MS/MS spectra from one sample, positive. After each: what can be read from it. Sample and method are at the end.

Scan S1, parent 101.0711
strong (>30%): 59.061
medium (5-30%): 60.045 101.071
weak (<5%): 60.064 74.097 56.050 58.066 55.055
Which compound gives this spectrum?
Likely formula C4H8N2O ([M+H]+, ion C4H9N2O+). It comes off at 416 s.
Peak formulas, by exact mass: m/z 59.061 C2H7N2+ loss of C2H2O | m/z 60.045 C2H6NO+ loss of C2H3N | m/z 101.071 C4H9N2O+ (precursor)
Structure candidates for C4H8N2O [M+H]+, most likely first: N-(1-aminoethylidene)acetamide, CC(=O)N=C(C)N 20% | N-(methyliminomethyl)acetamide, CN=CNC(C)=O 5% | other 75%

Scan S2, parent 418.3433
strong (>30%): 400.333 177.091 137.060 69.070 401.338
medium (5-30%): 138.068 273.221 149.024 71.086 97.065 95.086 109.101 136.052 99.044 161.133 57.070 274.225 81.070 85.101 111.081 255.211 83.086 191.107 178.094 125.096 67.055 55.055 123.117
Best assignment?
Precursor loses H2O to 400.333. Ranked ion formulas (unconfirmed): C25H44N3O2+, score 0.84. If right, neutral C25H43N3O2, [M+H]+. Under C25H44N3O2+: peaks explained: 400.333 C25H42N3O+, 273.221 C19H29O+, 255.211 C19H27+, 191.107 C12H15O2+, 177.091 C11H13O2+, 161.133 C12H17+, 137.060 C8H9O2+, 125.096 C8H13O+, 123.117 C9H15+, 111.081 C7H11O+, 109.101 C8H13+, 99.044 C5H7O2+, 97.065 C6H9O+, 95.086 C7H11+, 85.101 C6H13+, 83.086 C6H11+, 81.070 C6H9+, 71.086 C5H11+, 69.070 C5H9+, 67.055 C5H7+, 57.070 C4H9+, 55.055 C4H7+. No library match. It comes off at 416 s.

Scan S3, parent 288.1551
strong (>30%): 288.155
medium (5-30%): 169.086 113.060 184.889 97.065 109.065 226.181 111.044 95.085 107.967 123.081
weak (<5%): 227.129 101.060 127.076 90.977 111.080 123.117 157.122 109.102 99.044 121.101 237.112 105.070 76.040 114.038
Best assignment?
Low-mass fragments fit 127.076 C7H11O2+, 123.117 C9H15+, 123.081 C8H11O+, 113.060 C6H9O2+, 111.080 C7H11O+, 111.044 C6H7O2+, 109.102 C8H13+, 109.065 C7H9O+, 101.060 C5H9O2+, 99.044 C5H7O2+, 97.065 C6H9O+, 95.085 C7H11+, 76.040 C2H6NO2+. No confident formula. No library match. It comes off at 417 s.

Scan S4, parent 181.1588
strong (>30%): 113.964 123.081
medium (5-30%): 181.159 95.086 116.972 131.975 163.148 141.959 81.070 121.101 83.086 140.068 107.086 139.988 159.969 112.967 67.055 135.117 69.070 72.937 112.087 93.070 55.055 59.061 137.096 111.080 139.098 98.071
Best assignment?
Ion formula probably C12H21O+. It comes off at 418 s.

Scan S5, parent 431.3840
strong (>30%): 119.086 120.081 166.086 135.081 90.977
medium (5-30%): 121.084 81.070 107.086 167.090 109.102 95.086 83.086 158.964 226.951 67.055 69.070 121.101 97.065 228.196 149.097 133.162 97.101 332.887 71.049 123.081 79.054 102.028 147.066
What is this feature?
Low-mass fragments fit 149.097 C10H13O+, 147.066 C6H11O4+, 135.081 C9H11O+, 123.081 C8H11O+, 121.101 C9H13+, 120.081 C8H10N+, 119.086 C9H11+, 109.102 C8H13+, 107.086 C8H11+, 97.101 C7H13+, 97.065 C6H9O+, 95.086 C7H11+, 83.086 C6H11+, 81.070 C6H9+, 79.054 C6H7+, 71.049 C4H7O+, 69.070 C5H9+, 67.055 C5H7+. Often a marker: 120.081 (phenylalanine immonium); isomers are possible. Ranked ion formulas (unconfirmed): C24H51N2O4+, score 0.41. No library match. It comes off at 420 s.

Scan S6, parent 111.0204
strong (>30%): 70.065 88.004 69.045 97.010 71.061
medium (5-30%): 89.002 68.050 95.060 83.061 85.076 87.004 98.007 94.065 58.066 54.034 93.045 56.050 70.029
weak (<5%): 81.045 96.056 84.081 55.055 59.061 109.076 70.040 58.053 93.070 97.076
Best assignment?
No confident formula. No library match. It comes off at 420 s.

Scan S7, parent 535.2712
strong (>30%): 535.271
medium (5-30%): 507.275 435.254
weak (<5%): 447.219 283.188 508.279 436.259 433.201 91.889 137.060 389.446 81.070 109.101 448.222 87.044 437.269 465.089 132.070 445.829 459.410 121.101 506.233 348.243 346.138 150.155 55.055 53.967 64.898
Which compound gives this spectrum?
Low-mass fragments fit 137.060 C8H9O2+, 121.101 C9H13+, 109.101 C8H13+, 87.044 C4H7O2+, 81.070 C6H9+, 55.055 C4H7+. No confident formula. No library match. It comes off at 422 s.

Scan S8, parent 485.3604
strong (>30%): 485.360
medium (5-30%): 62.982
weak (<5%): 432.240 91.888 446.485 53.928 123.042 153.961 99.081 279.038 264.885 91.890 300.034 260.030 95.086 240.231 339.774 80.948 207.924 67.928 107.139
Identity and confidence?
Ion formula probably C29H50NaO4+. This ion alone may not settle the call. It comes off at 424 s.
